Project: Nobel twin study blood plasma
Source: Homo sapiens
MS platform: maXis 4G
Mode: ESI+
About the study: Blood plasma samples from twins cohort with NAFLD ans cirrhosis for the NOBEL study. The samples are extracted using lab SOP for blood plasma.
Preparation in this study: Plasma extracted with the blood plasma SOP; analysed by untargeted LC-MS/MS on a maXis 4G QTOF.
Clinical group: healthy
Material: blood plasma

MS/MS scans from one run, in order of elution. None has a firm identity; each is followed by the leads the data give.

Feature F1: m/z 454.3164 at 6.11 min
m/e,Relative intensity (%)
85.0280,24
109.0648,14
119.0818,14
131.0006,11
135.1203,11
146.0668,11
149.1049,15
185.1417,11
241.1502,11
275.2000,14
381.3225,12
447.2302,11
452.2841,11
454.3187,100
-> Best ion formula, uncertain: C25H44NO6+.

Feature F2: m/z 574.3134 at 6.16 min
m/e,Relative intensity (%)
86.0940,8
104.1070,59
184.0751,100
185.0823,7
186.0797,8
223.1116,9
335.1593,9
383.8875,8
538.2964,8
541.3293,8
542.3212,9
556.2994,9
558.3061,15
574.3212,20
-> Best ion formula, uncertain: C28H49NO9P+.
Peaks: m/z 104.1070 C5H14NO+; m/z 223.1116 C16H15O+
Candidates for C28H50NO10P [M+H-H2O]+, with the chance of each: 2-(prostaglandin E2)-glycero-3-phosphocholine, CCCCCC(O)C=CC1C(O)CC(=O)C1CC=CCCCC(=O)OC(CO)COP(=O)([O-])OCC[N+](C)(C)C: 13%; 2-(prostaglandin H2)-glycero-3-phosphocholine, CCCCCC(O)C=CC1C2CC(OO2)C1CC=CCCCC(=O)OC(CO)COP(=O)([O-])OCC[N+](C)(C)C: 13%; other: 74%

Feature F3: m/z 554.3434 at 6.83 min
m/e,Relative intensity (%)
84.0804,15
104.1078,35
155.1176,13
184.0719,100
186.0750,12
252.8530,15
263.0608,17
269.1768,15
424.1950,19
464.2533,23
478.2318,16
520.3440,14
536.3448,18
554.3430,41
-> Best ion formula, uncertain: C26H53NO9P+. A better scan would help confirm this.

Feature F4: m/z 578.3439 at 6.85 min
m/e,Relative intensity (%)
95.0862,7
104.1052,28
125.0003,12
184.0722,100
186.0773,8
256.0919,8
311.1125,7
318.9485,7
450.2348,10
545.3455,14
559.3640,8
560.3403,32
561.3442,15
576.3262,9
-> A weak lead: PC 20:2;O, C28H52NO9P, [M+H]+. A better scan would help confirm this.
Peaks: m/z 95.0862 C7H11+; m/z 125.0003 C2H6O4P+

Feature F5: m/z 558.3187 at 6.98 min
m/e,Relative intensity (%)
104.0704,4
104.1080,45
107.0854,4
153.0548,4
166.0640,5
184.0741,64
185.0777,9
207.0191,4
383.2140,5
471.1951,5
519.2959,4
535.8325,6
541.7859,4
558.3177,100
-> Likely formula C28H48NO8P ([M+H]+, ion C28H49NO8P+).
Peaks: m/z 104.0704 C4H10NO2+; m/z 107.0854 C8H11+; m/z 153.0548 C8H9O3+; m/z 558.3177 C28H49NO8P+ (precursor)

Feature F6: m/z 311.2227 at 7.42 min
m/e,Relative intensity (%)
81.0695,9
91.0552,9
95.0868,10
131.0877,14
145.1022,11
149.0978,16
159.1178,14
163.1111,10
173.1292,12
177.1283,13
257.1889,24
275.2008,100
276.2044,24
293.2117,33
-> The ion is C18H31O4+.
Peaks: m/z 81.0695 C6H9+; m/z 91.0552 C7H7+; m/z 163.1111 C11H15O+; m/z 177.1283 C12H17O+; m/z 257.1889 C18H25O+; m/z 275.2008 C18H27O2+; m/z 293.2117 C18H29O3+

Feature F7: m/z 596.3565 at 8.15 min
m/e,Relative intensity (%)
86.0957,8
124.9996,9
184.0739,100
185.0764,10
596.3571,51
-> Likely the lipid PC 20:1;O2 (C28H54NO10P, [M+H]+).
Peaks: m/z 86.0957 C5H12N+; m/z 124.9996 C2H6O4P+; m/z 596.3571 C28H55NO10P+ (precursor)

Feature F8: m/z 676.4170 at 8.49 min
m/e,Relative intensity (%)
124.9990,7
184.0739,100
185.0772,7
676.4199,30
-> Likely the lipid PC 26:3;O2 (C34H62NO10P, [M+H]+).
Peaks: m/z 124.9990 C2H6O4P+; m/z 676.4199 C34H63NO10P+ (precursor)

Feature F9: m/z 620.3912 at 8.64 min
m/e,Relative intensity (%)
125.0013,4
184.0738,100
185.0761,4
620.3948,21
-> Best ion formula, uncertain: C29H60NNaO9P+. This ion alone may not settle the call.

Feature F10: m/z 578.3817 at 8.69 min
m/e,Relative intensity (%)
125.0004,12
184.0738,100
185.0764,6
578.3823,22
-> Likely formula C29H56NO8P ([M+H]+, ion C29H57NO8P+).
Peaks: m/z 125.0004 C2H6O4P+; m/z 578.3823 C29H57NO8P+ (precursor)

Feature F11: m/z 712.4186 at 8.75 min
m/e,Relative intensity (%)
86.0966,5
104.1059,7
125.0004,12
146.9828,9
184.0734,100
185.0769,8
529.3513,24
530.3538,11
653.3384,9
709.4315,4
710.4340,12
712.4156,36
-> A weak lead: PS 31:5, C37H62NO10P, [M+H]+.
Peaks: m/z 86.0966 C5H12N+; m/z 125.0004 C2H6O4P+; m/z 712.4156 C37H63NO10P+ (precursor)

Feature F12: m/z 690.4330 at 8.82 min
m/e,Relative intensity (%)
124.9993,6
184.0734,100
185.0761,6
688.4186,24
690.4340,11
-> A weak lead: PS 29:2, C35H64NO10P, [M+H]+.
Peaks: m/z 124.9993 C2H6O4P+; m/z 690.4340 C35H65NO10P+ (precursor)

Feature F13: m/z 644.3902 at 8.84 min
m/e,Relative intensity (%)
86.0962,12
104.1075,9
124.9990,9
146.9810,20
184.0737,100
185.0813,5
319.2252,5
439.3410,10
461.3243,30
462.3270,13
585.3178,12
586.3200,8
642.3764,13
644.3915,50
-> Best ion formula, uncertain: C31H60NNaO9P+.
Peaks: m/z 86.0962 C5H12N+; m/z 104.1075 C5H14NO+; m/z 146.9810 C2H5NaO4P+; m/z 185.0813 C9H13O4+; m/z 319.2252 C18H32NaO3+; m/z 439.3410 C26H47O5+; m/z 585.3178 C28H51NaO9P+; m/z 644.3915 C31H60NNaO9P+ (precursor)

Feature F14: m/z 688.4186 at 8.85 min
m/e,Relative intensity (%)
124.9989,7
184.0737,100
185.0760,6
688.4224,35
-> Likely formula C35H62NO10P ([M+H]+, ion C35H63NO10P+).
Peaks: m/z 124.9989 C2H6O4P+; m/z 688.4224 C35H63NO10P+ (precursor)

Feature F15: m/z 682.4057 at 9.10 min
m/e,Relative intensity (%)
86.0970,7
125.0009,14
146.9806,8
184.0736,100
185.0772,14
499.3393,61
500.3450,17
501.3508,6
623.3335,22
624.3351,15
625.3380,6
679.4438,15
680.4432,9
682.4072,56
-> Best ion formula, uncertain: C34H62NNaO9P+.
Peaks: m/z 86.0970 C5H12N+; m/z 623.3335 C31H53NaO9P+; m/z 682.4072 C34H62NNaO9P+ (precursor)

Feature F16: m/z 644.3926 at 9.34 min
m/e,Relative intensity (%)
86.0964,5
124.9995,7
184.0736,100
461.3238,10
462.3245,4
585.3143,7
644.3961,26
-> Best ion formula, uncertain: C31H60NNaO9P+.
Peaks: m/z 86.0964 C5H12N+; m/z 461.3238 C26H46NaO5+; m/z 585.3143 C28H51NaO9P+; m/z 644.3961 C31H60NNaO9P+ (precursor)

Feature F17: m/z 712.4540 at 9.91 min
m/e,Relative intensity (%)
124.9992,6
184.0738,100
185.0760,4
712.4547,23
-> Best ion formula, uncertain: C38H67NO9P+.
Peaks: m/z 124.9992 C2H6O4P+
